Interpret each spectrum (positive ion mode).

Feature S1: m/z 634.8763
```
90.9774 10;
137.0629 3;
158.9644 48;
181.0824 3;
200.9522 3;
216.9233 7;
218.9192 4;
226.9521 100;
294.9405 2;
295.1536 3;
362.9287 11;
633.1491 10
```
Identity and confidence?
Reads as inorganic or metal-containing ion. Retention 627 s.

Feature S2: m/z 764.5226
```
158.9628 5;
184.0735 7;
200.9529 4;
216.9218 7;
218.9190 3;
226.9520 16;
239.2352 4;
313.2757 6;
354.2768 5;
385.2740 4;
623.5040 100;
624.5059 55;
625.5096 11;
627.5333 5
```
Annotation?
The ion is C43H75NO8P+. Retention 610 s.

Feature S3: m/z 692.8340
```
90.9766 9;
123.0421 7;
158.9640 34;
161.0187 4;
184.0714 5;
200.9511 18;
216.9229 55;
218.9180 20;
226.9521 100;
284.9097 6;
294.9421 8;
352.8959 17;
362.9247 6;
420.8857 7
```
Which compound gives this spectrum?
Reads as inorganic or metal-containing ion. Retention 607 s.

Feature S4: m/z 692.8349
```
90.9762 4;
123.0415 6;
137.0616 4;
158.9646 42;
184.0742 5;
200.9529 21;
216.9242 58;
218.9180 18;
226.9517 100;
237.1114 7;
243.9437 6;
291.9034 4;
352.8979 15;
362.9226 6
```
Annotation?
Reads as inorganic or metal-containing ion. Retention 597 s.

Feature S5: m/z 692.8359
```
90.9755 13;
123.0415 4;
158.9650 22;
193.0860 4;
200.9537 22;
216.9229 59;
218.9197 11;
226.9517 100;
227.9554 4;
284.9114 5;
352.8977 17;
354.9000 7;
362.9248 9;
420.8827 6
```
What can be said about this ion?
Reads as inorganic or metal-containing ion. Retention 618 s.

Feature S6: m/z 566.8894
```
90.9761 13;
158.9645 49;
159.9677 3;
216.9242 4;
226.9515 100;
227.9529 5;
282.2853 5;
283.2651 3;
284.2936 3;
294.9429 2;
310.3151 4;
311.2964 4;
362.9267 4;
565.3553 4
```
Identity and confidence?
Reads as inorganic or metal-containing ion. Retention 606 s.

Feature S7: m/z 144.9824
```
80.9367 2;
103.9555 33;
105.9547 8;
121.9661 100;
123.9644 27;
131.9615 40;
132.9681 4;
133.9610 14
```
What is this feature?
Reads as inorganic or metal-containing ion. Retention 600 s.

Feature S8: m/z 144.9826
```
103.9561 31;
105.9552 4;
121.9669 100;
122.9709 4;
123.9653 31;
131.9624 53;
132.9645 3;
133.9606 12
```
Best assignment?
Reads as inorganic or metal-containing ion. Retention 633 s.

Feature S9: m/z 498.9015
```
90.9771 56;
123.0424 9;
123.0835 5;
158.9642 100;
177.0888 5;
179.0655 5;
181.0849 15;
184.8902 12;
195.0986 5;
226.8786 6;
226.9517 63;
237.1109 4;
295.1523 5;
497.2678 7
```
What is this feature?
Probably not a sample metabolite as such: salt cluster ion, C7H7O14Na8+. Retention 587 s.

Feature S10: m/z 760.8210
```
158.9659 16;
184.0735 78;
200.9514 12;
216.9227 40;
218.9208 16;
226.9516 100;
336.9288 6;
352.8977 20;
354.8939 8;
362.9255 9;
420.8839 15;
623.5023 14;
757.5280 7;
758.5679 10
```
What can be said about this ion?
Probably not a sample metabolite as such: salt cluster ion, C10H10O20ClNa12+. Retention 643 s.

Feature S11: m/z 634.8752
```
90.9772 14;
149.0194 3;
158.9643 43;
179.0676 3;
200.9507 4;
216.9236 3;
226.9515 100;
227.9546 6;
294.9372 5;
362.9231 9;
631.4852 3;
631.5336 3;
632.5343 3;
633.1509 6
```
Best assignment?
Reads as inorganic or metal-containing ion. Retention 622 s.

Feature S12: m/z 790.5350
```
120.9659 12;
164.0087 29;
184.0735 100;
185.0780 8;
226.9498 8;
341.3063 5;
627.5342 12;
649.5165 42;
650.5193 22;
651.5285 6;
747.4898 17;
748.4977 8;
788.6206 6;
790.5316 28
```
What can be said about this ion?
Tentative composition C43H78NNaO8P+. A better scan would help confirm this. Retention 584 s.
Peak assignments: m/z 164.0087 C2H8NNaO4P+; m/z 341.3063 C21H41O3+; m/z 649.5165 C41H70NaO4+ (C2H8NO4P lost); m/z 790.5316 C43H78NNaO8P+ precursor

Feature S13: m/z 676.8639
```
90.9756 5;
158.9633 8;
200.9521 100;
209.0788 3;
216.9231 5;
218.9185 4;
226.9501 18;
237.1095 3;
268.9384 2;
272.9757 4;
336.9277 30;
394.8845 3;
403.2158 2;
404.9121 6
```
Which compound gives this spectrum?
Reads as inorganic or metal-containing ion. Retention 620 s.

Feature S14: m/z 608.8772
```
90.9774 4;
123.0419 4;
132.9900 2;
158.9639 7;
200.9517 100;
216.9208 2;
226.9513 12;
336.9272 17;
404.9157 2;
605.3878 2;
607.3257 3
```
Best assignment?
Reads as inorganic or metal-containing ion. Retention 638 s.

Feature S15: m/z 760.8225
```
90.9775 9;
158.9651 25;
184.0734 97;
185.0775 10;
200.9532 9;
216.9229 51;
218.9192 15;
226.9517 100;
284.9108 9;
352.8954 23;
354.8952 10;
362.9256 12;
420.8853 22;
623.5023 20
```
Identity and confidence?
Probably not a sample metabolite as such: salt cluster ion, C10H10O20ClNa12+. A better scan would help confirm this. Retention 642 s.

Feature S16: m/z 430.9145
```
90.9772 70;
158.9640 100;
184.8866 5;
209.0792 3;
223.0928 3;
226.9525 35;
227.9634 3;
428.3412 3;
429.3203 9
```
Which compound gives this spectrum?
Probably not a sample metabolite as such: salt cluster ion, C6H6O12Na7+. Retention 592 s.

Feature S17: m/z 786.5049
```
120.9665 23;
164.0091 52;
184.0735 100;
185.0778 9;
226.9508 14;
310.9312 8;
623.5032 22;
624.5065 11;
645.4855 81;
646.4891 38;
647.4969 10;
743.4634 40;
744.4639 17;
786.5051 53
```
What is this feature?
The ion is C43H74NNaO8P+. Retention 612 s.
Peak assignments: m/z 164.0091 C2H8NNaO4P+; m/z 743.4634 C41H69NaO8P+ (C2H5N lost); m/z 786.5051 C43H74NNaO8P+ precursor

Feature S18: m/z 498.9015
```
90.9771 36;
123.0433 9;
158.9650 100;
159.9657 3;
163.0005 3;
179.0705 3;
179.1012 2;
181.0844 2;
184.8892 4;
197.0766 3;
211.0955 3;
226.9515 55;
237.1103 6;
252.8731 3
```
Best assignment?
Probably not a sample metabolite as such: salt cluster ion, C7H7O14Na8+. Retention 612 s.

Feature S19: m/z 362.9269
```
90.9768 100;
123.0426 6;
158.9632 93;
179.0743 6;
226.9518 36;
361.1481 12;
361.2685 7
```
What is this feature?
Reads as inorganic or metal-containing ion. Retention 602 s.

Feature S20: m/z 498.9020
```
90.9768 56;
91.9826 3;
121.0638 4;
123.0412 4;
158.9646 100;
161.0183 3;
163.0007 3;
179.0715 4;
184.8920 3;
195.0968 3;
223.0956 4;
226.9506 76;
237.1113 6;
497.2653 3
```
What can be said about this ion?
Probably not a sample metabolite as such: salt cluster ion, C7H7O14Na8+. Retention 617 s.

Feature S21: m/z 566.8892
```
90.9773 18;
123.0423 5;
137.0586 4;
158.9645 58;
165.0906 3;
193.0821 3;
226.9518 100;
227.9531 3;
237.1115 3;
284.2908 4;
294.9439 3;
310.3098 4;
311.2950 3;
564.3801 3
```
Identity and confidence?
Reads as inorganic or metal-containing ion. Retention 604 s.

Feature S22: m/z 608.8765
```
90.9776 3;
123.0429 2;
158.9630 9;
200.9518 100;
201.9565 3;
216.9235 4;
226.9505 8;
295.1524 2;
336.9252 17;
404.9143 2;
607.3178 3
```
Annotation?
Reads as inorganic or metal-containing ion. Retention 605 s.

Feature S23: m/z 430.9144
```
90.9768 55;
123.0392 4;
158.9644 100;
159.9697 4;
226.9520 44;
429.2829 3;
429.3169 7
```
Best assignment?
Probably not a sample metabolite as such: salt cluster ion, C6H6O12Na7+. Retention 625 s.

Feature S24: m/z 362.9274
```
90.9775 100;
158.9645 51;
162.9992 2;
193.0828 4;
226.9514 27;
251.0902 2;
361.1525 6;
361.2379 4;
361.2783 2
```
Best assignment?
Reads as inorganic or metal-containing ion. Retention 633 s.

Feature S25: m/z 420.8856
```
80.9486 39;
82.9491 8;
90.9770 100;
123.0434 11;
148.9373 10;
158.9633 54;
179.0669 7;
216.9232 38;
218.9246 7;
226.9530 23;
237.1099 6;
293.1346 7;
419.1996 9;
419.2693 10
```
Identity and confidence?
Reads as inorganic or metal-containing ion. Retention 643 s.

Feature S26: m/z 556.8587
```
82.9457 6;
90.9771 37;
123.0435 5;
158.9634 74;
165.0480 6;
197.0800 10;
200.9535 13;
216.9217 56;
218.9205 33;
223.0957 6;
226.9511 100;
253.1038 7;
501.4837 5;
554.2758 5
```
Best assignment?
Reads as inorganic or metal-containing ion. Retention 622 s.

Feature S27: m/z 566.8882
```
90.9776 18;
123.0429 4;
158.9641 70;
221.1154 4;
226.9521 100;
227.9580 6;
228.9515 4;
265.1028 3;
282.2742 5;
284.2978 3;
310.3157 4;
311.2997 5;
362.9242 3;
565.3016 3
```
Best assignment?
Reads as inorganic or metal-containing ion. Retention 614 s.

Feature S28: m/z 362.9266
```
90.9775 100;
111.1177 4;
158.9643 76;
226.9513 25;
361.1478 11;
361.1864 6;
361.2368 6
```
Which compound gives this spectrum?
Reads as inorganic or metal-containing ion. Retention 593 s.

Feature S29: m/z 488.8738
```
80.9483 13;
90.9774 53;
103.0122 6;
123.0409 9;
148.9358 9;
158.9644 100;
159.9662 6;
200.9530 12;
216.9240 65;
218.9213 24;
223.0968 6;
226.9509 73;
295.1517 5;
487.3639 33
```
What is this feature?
Reads as inorganic or metal-containing ion. Retention 634 s.

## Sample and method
Organism or sample type: Mus musculus
Instrument: maXis
Preparation in this study: Frozen tissue extracted with methanol-water (4:1); reverse phase C18 LC-MS/MS, positive electrospray, maXis II QTOF.
Study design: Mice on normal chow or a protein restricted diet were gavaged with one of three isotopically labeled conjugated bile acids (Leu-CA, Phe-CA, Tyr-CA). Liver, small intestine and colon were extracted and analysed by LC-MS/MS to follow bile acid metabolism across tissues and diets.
Treatment: gavage of labeled Leu-CA
Latitude and longitude as deposited: 32.88 N, 117.23 W
Medium: protein restricted
Sex: male
Method: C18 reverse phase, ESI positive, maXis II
Extract: methanol-water (4:1)
Material: liver
Study: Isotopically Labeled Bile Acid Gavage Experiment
